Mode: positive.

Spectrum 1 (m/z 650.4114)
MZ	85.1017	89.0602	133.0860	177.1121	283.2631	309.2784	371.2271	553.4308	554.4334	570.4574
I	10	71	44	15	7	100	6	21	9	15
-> Tentatively CCCCCCCCCCCCCOCCOCCOCCOCCOCCOCCOCCOCCOS(=O)(=O)O or a related isomer (C29H60O12S, [M+NH4]+). (p = 0.51). It comes off at 5.8 min.
Chance of each structure for C29H60O12S [M+NH4]+: 0.40 CCCCCCCCCCCCCOCCOCCOCCOCCOCCOCCOCCOCCOS(=O)(=O)O | 0.60 other
Peaks: 553.4308 = C29H61O9+ loss of H3NO3S | 371.2271 = C16H35O9+ | 309.2784 = C20H37O2+ | 283.2631 = C18H35O2+ | 177.1121 = C8H17O4+ | 133.0860 = C6H13O3+ | 89.0602 = C4H9O2+ | 85.1017 = C6H13+

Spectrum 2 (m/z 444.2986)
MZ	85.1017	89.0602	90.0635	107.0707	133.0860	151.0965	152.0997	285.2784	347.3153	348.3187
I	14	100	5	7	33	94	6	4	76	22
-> [M+NH4]+ of C20H42O7S; probably 2-[2-(2-tetradecoxyethoxy)ethoxy]ethyl hydrogen sulfate, CCCCCCCCCCCCCCOCCOCCOCCOS(=O)(=O)O or a near isomer. (p = 0.72). It comes off at 6.0 min.
Chance of each structure for C20H42O7S [M+NH4]+: 0.72 2-[2-(2-tetradecoxyethoxy)ethoxy]ethyl hydrogen sulfate, CCCCCCCCCCCCCCOCCOCCOCCOS(=O)(=O)O | 0.28 other
Peaks: 347.3153 = C20H43O4+ loss of H3NO3S | 151.0965 = C6H15O4+ | 133.0860 = C6H13O3+ | 107.0707 = C4H11O3+ | 89.0602 = C4H9O2+ | 85.1017 = C6H13+

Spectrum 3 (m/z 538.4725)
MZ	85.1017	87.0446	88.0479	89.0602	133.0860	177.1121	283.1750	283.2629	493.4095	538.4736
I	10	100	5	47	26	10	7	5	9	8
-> Low-mass fragments fit 133.0860 C6H13O3+, 89.0602 C4H9O2+, 87.0446 C4H7O2+, 85.1017 C6H13+. It comes off at 5.9 min.

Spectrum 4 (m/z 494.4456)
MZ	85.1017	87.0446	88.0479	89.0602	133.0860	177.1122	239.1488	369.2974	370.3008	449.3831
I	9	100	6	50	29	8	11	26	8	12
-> Low-mass fragments fit 133.0860 C6H13O3+, 89.0602 C4H9O2+, 87.0446 C4H7O2+, 85.1017 C6H13+. It comes off at 5.9 min.

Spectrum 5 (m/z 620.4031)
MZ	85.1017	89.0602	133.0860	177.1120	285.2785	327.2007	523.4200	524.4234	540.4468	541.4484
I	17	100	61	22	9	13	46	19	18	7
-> [M+NH4]+ of C28H58O11S; probably CCCCCCCCCCCCCCOCCOCCOCCOCCOCCOCCOCCOS(=O)(=O)O or a near isomer. (p = 0.71). It comes off at 6.2 min.
Chance of each structure for C28H58O11S [M+NH4]+: 0.71 CCCCCCCCCCCCCCOCCOCCOCCOCCOCCOCCOCCOS(=O)(=O)O | 0.29 other
Peaks: 523.4200 = C28H59O8+ loss of H3NO3S | 327.2007 = C14H31O8+ | 285.2785 = C18H37O2+ | 177.1120 = C8H17O4+ | 133.0860 = C6H13O3+ | 89.0602 = C4H9O2+ | 85.1017 = C6H13+

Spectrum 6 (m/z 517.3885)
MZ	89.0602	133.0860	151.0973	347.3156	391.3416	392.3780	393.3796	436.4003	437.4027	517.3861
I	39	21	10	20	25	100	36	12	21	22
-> Best ion formula, uncertain: C32H53O5+. The call may need more than this one scan. Some main peaks are unassigned, so the spectrum may be mixed. It comes off at 6.0 min.

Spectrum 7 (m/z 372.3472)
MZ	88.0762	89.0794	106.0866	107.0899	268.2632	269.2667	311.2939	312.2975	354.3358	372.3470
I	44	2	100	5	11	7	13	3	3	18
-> Tentatively N,N-bis(2-hydroxyethyl)octadecanamide, CCCCCCCCCCCCCCCCCC(=O)N(CCO)CCO or a related isomer (C22H45NO3, [M+H]+). (p = 0.68). It comes off at 5.8 min.
Chance of each structure for C22H45NO3 [M+H]+: 0.68 N,N-bis(2-hydroxyethyl)octadecanamide, CCCCCCCCCCCCCCCCCC(=O)N(CCO)CCO | 0.32 other
Peaks: 372.3470 = C22H46NO3+ (precursor) | 311.2939 = C20H39O2+ loss of C2H7NO | 268.2632 = C17H34NO+ loss of C5H12O2 | 106.0866 = C4H12NO2+ | 88.0762 = C4H10NO+

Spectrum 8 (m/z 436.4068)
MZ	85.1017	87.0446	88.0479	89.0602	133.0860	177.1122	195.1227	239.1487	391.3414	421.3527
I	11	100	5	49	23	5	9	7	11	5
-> Low-mass fragments fit 133.0860 C6H13O3+, 89.0602 C4H9O2+, 87.0446 C4H7O2+, 85.1017 C6H13+. It comes off at 5.8 min.

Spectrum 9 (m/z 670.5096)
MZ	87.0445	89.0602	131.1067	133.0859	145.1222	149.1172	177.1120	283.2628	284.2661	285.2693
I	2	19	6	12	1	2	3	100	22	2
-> [M+NH4]+ of C34H68O11; probably CCCCCCCCCCCCCCCC(=O)OCCOCCOCCOCCOCCOCCOCCOCCOCCO or a near isomer. (p = 0.73). It comes off at 5.8 min.
Chance of each structure for C34H68O11 [M+NH4]+: 0.73 CCCCCCCCCCCCCCCC(=O)OCCOCCOCCOCCOCCOCCOCCOCCOCCO | 0.27 other
Peaks: 283.2628 = C18H35O2+ | 133.0859 = C6H13O3+ | 131.1067 = C7H15O2+ | 89.0602 = C4H9O2+

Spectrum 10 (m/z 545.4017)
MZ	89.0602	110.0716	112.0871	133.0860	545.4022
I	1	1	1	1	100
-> The ion is C28H58NaO8+. This ion alone may not settle the call. It comes off at 5.8 min.

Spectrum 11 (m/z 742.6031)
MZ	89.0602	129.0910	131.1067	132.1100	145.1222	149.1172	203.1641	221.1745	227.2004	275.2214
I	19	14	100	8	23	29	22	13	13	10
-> Ion C39H84NO11+, likely [M+NH4]+ of C39H80O11; structure open. Likely class: Organooxygen compounds. A better scan would help confirm this. (p = 0.80). It comes off at 6.1 min.
Peaks: 275.2214 = C15H31O4+ | 227.2004 = C14H27O2+ | 221.1745 = C11H25O4+ | 203.1641 = C11H23O3+ | 149.1172 = C7H17O3+ | 145.1222 = C8H17O2+ | 131.1067 = C7H15O2+ | 129.0910 = C7H13O2+

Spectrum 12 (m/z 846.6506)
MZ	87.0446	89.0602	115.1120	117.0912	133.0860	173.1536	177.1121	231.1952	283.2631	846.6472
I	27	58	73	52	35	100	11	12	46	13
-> Ion C43H92NO14+, likely [M+NH4]+ of C43H88O14; structure open. (p = 0.76). It comes off at 5.9 min.
Chance of each structure for C43H88O14 [M+NH4]+: 0.05 CCCCOC(C)COC(C)COC(C)COC(C)COC(C)COC(C)COC(C)COC(C)COC(C)COC(C)COC(C)COC(C)COC(C)CO | 0.04 CCCCOCC(C)OCC(C)OCC(C)OCC(C)OCC(C)OCC(C)OCC(C)OCC(C)OCC(C)OCC(C)OCC(C)OCC(C)OCC(C)O (in silico) | 0.03 CCCCOCCCOCCCOCCCOCCCOCCCOCCCOCCCOCCCOCCCOCCCOCCCOCCCOCCCO | 0.88 other
Peaks: 846.6472 = C43H92NO14+ (precursor) | 283.2631 = C18H35O2+ | 231.1952 = C13H27O3+ | 177.1121 = C8H17O4+ | 173.1536 = C10H21O2+ | 133.0860 = C6H13O3+ | 117.0912 = C6H13O2+ | 115.1120 = C7H15O+ | 89.0602 = C4H9O2+ | 87.0446 = C4H7O2+

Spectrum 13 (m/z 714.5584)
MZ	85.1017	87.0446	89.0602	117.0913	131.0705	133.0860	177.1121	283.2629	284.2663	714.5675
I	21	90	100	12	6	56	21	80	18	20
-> Low-mass fragments fit 133.0860 C6H13O3+, 131.0705 C6H11O3+, 117.0913 C6H13O2+, 89.0602 C4H9O2+, 87.0446 C4H7O2+, 85.1017 C6H13+. It comes off at 5.9 min.

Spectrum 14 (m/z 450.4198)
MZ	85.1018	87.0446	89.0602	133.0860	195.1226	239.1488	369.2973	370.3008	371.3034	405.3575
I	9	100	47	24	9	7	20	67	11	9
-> Low-mass fragments fit 133.0860 C6H13O3+, 89.0602 C4H9O2+, 87.0446 C4H7O2+, 85.1018 C6H13+. It comes off at 5.9 min.

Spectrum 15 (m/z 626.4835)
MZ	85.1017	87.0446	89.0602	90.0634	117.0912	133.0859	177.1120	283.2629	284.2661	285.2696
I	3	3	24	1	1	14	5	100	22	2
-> [M+NH4]+ of C32H64O10; probably CCCCCCCCCCCCCCCC(=O)OCCOCCOCCOCCOCCOCCOCCOCCO or a near isomer. Likely class: Fatty Acyls. (p = 0.79). It comes off at 5.8 min.
Chance of each structure for C32H64O10 [M+NH4]+: 0.79 CCCCCCCCCCCCCCCC(=O)OCCOCCOCCOCCOCCOCCOCCOCCO | 0.21 other
Peaks: 283.2629 = C18H35O2+ | 177.1120 = C8H17O4+ | 133.0859 = C6H13O3+ | 89.0602 = C4H9O2+

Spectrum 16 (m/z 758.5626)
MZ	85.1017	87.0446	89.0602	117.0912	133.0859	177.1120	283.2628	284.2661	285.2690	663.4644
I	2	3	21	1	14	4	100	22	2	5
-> Tentatively CCCCCCCCCCCCCCCC(=O)OCCOCCOCCOCCOCCOCCOCCOCCOCCOCCOCCO or a related isomer (C38H76O13, [M+NH4]+). (p = 0.67). It comes off at 5.8 min.
Chance of each structure for C38H76O13 [M+NH4]+: 0.67 CCCCCCCCCCCCCCCC(=O)OCCOCCOCCOCCOCCOCCOCCOCCOCCOCCOCCO | 0.33 other
Peaks: 283.2628 = C18H35O2+ | 177.1120 = C8H17O4+ | 133.0859 = C6H13O3+ | 89.0602 = C4H9O2+

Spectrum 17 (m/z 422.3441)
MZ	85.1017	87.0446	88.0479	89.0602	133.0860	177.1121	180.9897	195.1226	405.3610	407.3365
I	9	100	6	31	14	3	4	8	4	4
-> Low-mass fragments fit 133.0860 C6H13O3+, 89.0602 C4H9O2+, 87.0446 C4H7O2+, 85.1017 C6H13+. It comes off at 5.8 min.

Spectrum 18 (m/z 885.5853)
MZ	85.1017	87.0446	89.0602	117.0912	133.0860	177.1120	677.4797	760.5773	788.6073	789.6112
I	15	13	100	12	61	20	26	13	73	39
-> Low-mass fragments fit 133.0860 C6H13O3+, 117.0912 C6H13O2+, 89.0602 C4H9O2+, 87.0446 C4H7O2+, 85.1017 C6H13+. It comes off at 6.2 min.

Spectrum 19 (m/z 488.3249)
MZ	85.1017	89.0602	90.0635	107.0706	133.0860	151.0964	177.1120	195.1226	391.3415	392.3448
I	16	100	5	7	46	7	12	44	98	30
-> [M+NH4]+ of C22H46O8S; probably CCCCCCCCCCCCCCOCCOCCOCCOCCOS(=O)(=O)O or a near isomer. Likely class: Organic sulfuric acids and derivatives. (p = 0.74). It comes off at 6.0 min.
Chance of each structure for C22H46O8S [M+NH4]+: 0.74 CCCCCCCCCCCCCCOCCOCCOCCOCCOS(=O)(=O)O | 0.26 other
Peaks: 391.3415 = C22H47O5+ loss of H3NO3S | 195.1226 = C8H19O5+ | 177.1120 = C8H17O4+ | 151.0964 = C6H15O4+ | 133.0860 = C6H13O3+ | 107.0706 = C4H11O3+ | 89.0602 = C4H9O2+ | 85.1017 = C6H13+

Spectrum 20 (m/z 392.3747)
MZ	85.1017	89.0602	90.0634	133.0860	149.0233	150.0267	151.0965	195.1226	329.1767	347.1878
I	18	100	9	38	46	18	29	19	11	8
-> Ion C22H50NO4+, likely [M+NH4]+ of C22H46O4; structure open. (p = 0.70). It comes off at 6.0 min.
Chance of each structure for C22H46O4 [M+NH4]+: 0.27 2-[2-(2-hexadecoxyethoxy)ethoxy]ethanol, CCCCCCCCCCCCCCCCOCCOCCOCCO | 0.73 other
Peaks: 151.0965 = C6H15O4+ | 85.1017 = C6H13+

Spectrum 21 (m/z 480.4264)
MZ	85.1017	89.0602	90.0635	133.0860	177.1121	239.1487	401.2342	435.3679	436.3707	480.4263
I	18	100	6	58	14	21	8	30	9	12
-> Tentatively 2-[2-[2-[2-(2-hexadecoxyethoxy)ethoxy]ethoxy]ethoxy]ethanol, CCCCCCCCCCCCCCCCOCCOCCOCCOCCOCCO or a related isomer (C26H54O6, [M+NH4]+). (p = 0.52). It comes off at 6.1 min.
Chance of each structure for C26H54O6 [M+NH4]+: 0.44 2-[2-[2-[2-(2-hexadecoxyethoxy)ethoxy]ethoxy]ethoxy]ethanol, CCCCCCCCCCCCCCCCOCCOCCOCCOCCOCCO | 0.56 other
Peaks: 480.4263 = C26H58NO6+ (precursor) | 435.3679 = C24H51O6+ loss of C2H7N | 239.1487 = C10H23O6+ | 85.1017 = C6H13+

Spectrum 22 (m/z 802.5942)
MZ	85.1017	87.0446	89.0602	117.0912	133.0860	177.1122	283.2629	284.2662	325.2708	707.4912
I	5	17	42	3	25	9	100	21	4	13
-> Low-mass fragments fit 133.0860 C6H13O3+, 89.0602 C4H9O2+, 87.0446 C4H7O2+. It comes off at 5.8 min.

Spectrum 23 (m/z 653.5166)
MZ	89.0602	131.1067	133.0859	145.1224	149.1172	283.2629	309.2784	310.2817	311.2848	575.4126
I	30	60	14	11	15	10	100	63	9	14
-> Low-mass fragments fit 149.1172 C7H17O3+, 145.1224 C8H17O2+, 133.0859 C6H13O3+, 131.1067 C7H15O2+, 89.0602 C4H9O2+. It comes off at 5.9 min.

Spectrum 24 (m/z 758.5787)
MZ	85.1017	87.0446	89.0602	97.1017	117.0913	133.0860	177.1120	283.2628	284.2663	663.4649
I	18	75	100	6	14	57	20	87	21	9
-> Tentative formulas, best first: C42H80NO10+ 0.43. Low-mass fragments fit 133.0860 C6H13O3+, 117.0913 C6H13O2+, 97.1017 C7H13+, 89.0602 C4H9O2+, 87.0446 C4H7O2+, 85.1017 C6H13+. It comes off at 5.9 min.

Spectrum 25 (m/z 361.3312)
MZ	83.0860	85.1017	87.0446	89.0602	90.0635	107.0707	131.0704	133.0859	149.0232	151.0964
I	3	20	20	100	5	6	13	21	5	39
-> Tentatively 2-[2-(2-pentadecoxyethoxy)ethoxy]ethanol, CCCCCCCCCCCCCCCOCCOCCOCCO or a related isomer (C21H44O4, [M+H]+). Likely class: Organooxygen compounds. (p = 0.54). It comes off at 5.9 min.
Chance of each structure for C21H44O4 [M+H]+: 0.54 2-[2-(2-pentadecoxyethoxy)ethoxy]ethanol, CCCCCCCCCCCCCCCOCCOCCOCCO | 0.46 other
Peaks: 151.0964 = C6H15O4+ | 131.0704 = C6H11O3+ | 107.0707 = C4H11O3+ | 87.0446 = C4H7O2+ | 85.1017 = C6H13+

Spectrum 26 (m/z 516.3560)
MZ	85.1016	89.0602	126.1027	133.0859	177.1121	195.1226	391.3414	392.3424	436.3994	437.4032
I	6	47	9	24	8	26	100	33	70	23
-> Best ion formula, uncertain: C24H54NO8S+. The call may need more than this one scan. (p = 0.64). It comes off at 6.0 min.
Peaks: 391.3414 = C22H47O5+ loss of C2H7NO3S | 195.1226 = C8H19O5+ | 177.1121 = C8H17O4+ | 133.0859 = C6H13O3+ | 89.0602 = C4H9O2+ | 85.1016 = C6H13+

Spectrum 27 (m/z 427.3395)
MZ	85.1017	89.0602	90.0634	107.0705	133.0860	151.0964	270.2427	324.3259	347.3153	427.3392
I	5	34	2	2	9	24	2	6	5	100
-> Best ion formula, uncertain: C23H48NaO5+. (p = 0.54). It comes off at 5.9 min.
Peaks: 427.3392 = C23H48NaO5+ (precursor) | 347.3153 = C20H43O4+ loss of C3H5NaO | 151.0964 = C6H15O4+ | 107.0705 = C4H11O3+ | 85.1017 = C6H13+

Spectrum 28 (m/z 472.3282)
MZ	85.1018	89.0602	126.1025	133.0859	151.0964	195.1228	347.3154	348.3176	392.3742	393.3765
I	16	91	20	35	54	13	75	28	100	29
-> Low-mass fragments fit 133.0859 C6H13O3+, 126.1025 C6H12N3+, 89.0602 C4H9O2+, 85.1018 C6H13+. It comes off at 5.9 min.

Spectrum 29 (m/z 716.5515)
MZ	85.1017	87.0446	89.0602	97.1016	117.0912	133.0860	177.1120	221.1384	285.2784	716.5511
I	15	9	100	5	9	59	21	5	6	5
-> Tentatively CCCCCCCCCCCCCCOCCOCCOCCOCCOCCOCCOCCOCCOCCOCCOCCO or a related isomer (C36H74O12, [M+NH4]+). (p = 0.69). It comes off at 5.8 min.
Chance of each structure for C36H74O12 [M+NH4]+: 0.69 CCCCCCCCCCCCCCOCCOCCOCCOCCOCCOCCOCCOCCOCCOCCOCCO | 0.31 other
Peaks: 716.5511 = C36H78NO12+ (precursor) | 285.2784 = C18H37O2+ | 221.1384 = C10H21O5+ | 177.1120 = C8H17O4+ | 133.0860 = C6H13O3+ | 117.0912 = C6H13O2+ | 97.1016 = C7H13+ | 89.0602 = C4H9O2+ | 87.0446 = C4H7O2+ | 85.1017 = C6H13+

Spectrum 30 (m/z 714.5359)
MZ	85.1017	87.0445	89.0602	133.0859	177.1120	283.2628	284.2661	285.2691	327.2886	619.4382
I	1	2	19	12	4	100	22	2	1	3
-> [M+NH4]+ of C36H72O12; probably CCCCCCCCCCCCCCCC(=O)OCCOCCOCCOCCOCCOCCOCCOCCOCCOCCO or a near isomer. (p = 0.74). It comes off at 5.8 min.
Chance of each structure for C36H72O12 [M+NH4]+: 0.74 CCCCCCCCCCCCCCCC(=O)OCCOCCOCCOCCOCCOCCOCCOCCOCCOCCO | 0.26 other
Peaks: 283.2628 = C18H35O2+ | 133.0859 = C6H13O3+ | 89.0602 = C4H9O2+

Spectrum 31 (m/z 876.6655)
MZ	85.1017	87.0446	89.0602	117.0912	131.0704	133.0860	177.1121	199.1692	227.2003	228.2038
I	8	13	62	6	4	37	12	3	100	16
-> Tentatively CCCCCCCCCCCCCCCCOCCOCCOCCOCCOCCOCCOCCOCCOCCOCCOCCOCCOCCOCCO or a related isomer (C44H90O15, [M+NH4]+). Likely class: Organooxygen compounds. (p = 0.51). It comes off at 6.0 min.
Chance of each structure for C44H90O15 [M+NH4]+: 0.43 CCCCCCCCCCCCCCCCOCCOCCOCCOCCOCCOCCOCCOCCOCCOCCOCCOCCOCCOCCO | 0.57 other
Peaks: 227.2003 = C14H27O2+ | 177.1121 = C8H17O4+ | 133.0860 = C6H13O3+ | 117.0912 = C6H13O2+ | 89.0602 = C4H9O2+ | 87.0446 = C4H7O2+ | 85.1017 = C6H13+

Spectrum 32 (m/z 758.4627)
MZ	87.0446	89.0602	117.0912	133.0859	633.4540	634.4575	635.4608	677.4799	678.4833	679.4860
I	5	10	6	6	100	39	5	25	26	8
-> Low-mass fragments fit 133.0859 C6H13O3+, 117.0912 C6H13O2+, 89.0602 C4H9O2+. It comes off at 6.2 min.

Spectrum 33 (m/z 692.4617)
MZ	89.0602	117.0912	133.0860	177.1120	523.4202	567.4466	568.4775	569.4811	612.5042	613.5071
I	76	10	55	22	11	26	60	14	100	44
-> Precursor loses SO3 to 612.5042. Low-mass fragments fit 133.0860 C6H13O3+, 117.0912 C6H13O2+, 89.0602 C4H9O2+. It comes off at 6.1 min.

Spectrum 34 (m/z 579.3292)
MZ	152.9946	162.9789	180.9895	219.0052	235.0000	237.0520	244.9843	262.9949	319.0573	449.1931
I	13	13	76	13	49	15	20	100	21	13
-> Best ion formula, uncertain: C28H52O10P+. (p = 0.67). It comes off at 5.7 min.
Peaks: 449.1931 = C20H34O9P+ loss of C8H18O | 262.9949 = C8H8O8P+ | 244.9843 = C8H6O7P+ | 237.0520 = C8H14O6P+ | 235.0000 = C7H8O7P+ | 219.0052 = C7H8O6P+ | 180.9895 = C4H6O6P+ | 162.9789 = C4H4O5P+ | 152.9946 = C3H6O5P+

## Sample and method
Source: Homo sapiens
Acquired on: Q Exactive
Preparation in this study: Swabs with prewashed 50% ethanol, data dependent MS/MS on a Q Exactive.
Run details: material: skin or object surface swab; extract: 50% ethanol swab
Project: MS Group 4 Person 4.1 through 4.4
